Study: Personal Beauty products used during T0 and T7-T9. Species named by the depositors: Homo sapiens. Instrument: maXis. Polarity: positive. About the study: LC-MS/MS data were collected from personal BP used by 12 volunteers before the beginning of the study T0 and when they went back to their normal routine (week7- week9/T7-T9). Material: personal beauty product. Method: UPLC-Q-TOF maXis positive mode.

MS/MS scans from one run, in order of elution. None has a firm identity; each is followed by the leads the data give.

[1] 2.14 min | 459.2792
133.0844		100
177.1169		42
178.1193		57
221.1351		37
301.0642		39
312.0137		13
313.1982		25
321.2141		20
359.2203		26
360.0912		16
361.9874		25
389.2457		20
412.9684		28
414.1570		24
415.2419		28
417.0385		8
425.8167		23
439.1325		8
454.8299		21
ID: Likely decaethylene glycol, OCCOCCOCCOCCOCCOCCOCCOCCOCCOCCO (C20H42O11, [M+H]+). Some main peaks are unassigned, so the spectrum may be mixed.

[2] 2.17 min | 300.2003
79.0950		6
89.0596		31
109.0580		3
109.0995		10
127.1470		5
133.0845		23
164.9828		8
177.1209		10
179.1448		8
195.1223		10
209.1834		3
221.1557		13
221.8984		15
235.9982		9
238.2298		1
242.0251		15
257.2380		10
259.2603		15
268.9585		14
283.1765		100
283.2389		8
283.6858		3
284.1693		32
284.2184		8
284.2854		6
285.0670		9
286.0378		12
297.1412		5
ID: Low-mass fragments fit 127.1470 C9H19+, 89.0596 C4H9O2+.

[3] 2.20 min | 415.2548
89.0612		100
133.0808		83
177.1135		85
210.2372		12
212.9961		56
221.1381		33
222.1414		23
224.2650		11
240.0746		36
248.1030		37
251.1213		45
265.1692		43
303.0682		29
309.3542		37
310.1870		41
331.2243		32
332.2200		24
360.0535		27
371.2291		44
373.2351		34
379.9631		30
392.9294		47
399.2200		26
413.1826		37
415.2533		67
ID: Ion formula probably C18H39O10+. Some main peaks are unassigned, so the spectrum may be mixed.

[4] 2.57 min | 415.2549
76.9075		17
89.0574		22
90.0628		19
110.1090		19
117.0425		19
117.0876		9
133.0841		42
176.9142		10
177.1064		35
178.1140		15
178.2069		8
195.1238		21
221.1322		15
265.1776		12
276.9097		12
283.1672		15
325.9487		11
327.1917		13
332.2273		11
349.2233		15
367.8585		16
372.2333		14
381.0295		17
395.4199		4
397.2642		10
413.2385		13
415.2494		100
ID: Ion formula probably C18H39O10+. Some main peaks are unassigned, so the spectrum may be mixed.

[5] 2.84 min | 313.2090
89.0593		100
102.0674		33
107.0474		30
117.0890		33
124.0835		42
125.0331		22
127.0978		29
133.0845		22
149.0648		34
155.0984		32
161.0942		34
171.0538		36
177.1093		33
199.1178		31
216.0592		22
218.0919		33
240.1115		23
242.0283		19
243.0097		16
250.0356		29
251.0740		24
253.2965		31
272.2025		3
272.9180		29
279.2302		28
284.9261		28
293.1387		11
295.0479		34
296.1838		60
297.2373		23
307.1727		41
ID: Losses from the precursor: NH3 to 296.1838. Low-mass fragments fit 89.0593 C4H9O2+.

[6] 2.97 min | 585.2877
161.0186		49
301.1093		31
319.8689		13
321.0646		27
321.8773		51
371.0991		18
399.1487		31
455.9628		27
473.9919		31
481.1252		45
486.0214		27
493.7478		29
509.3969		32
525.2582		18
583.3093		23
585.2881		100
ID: Composition C24H50KO13+; not identified further. Another ion of the same compound would help confirm this. Some main peaks are unassigned, so the spectrum may be mixed.

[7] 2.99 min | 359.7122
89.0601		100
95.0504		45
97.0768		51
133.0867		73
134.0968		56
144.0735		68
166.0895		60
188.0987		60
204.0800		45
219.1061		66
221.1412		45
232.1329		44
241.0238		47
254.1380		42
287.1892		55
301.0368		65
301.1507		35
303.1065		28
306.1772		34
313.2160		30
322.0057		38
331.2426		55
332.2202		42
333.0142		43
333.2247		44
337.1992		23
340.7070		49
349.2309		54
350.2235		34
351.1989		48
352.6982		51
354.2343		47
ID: Low-mass fragments fit 134.0968 C9H12N+, 97.0768 C5H9N2+, 95.0504 C6H7O+, 89.0601 C4H9O2+.

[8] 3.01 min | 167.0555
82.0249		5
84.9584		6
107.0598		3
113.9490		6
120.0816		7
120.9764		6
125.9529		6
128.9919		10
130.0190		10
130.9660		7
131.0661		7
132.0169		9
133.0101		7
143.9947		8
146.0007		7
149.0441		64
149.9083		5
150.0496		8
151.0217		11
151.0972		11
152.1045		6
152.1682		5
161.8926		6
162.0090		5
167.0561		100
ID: Losses from the precursor: H2O to 149.0441, H2O + NH3 to 132.0169.

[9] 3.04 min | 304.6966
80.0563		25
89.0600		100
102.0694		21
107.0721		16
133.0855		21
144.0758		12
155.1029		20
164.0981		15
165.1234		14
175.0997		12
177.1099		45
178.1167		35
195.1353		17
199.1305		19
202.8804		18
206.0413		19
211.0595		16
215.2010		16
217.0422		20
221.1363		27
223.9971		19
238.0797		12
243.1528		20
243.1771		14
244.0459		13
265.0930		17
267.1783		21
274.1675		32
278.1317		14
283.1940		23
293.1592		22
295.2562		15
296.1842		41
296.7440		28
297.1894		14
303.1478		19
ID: Low-mass fragments fit 89.0600 C4H9O2+.

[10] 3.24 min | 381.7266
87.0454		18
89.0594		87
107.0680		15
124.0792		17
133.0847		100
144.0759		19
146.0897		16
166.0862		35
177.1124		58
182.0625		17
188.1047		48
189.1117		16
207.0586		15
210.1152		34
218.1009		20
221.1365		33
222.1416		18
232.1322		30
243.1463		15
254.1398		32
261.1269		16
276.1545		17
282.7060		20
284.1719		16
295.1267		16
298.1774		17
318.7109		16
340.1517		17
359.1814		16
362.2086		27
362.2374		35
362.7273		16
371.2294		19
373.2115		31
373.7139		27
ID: Low-mass fragments fit 89.0594 C4H9O2+, 87.0454 C4H7O2+.

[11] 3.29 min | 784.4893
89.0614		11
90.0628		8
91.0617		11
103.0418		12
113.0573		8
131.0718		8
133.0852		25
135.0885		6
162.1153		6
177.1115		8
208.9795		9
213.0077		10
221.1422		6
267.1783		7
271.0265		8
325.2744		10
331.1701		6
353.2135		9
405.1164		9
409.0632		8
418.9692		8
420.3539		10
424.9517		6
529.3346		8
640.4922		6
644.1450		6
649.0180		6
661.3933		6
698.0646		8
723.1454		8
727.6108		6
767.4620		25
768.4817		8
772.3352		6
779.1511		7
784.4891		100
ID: Ion formula probably C34H74NO18+.

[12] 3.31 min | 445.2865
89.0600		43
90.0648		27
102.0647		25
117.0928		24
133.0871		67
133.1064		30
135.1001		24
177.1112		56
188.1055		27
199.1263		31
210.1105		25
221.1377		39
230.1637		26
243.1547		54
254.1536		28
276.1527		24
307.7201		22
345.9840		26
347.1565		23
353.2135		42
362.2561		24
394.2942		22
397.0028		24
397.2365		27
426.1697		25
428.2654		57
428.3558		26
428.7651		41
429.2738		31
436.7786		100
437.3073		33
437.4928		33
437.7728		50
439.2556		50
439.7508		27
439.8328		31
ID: Low-mass fragments fit 135.1001 C6H15O3+, 102.0647 C3H8N3O+, 89.0600 C4H9O2+.

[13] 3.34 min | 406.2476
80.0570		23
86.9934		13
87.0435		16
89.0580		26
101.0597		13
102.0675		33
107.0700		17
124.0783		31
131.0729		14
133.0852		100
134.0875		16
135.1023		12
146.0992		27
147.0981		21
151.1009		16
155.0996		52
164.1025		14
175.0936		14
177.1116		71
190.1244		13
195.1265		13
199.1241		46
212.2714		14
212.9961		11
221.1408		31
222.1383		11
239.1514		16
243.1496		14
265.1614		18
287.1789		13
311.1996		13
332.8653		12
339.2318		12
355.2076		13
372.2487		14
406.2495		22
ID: Low-mass fragments fit 107.0700 C4H11O3+, 87.0435 C4H7O2+.

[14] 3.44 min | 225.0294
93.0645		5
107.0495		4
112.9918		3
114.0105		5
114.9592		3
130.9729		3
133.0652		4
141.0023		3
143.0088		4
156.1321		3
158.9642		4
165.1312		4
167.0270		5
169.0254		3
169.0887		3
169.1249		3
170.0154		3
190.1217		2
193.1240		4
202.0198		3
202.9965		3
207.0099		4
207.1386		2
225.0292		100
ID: Composition C9H11ClNaO3+; not identified further. Another ion of the same compound would help confirm this.

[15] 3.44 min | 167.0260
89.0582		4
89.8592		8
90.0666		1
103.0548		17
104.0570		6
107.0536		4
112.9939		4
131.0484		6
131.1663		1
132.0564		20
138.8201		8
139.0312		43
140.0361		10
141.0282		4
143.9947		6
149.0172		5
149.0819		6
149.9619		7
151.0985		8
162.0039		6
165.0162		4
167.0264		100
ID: C9H8ClO+; most likely C9H7ClO as [M+H]+. No structure assigned. (p = 0.81).
Peak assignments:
- 167.0264 C9H8ClO+ (precursor)
- 139.0312 C8H8Cl+
- 131.0484 C9H7O+
- 103.0548 C8H7+
Chance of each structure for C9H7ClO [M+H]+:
- 8-chloro-2H-chromene, Clc1cccc2c1OCC=C2: 8%
- 2-(2-chlorophenyl)cyclopropan-1-one, O=C1CC1c1ccccc1Cl: 7%
- 2-chloro-3-ethenylbenzaldehyde, C=Cc1cccc(C=O)c1Cl: 4%
- other: 81%
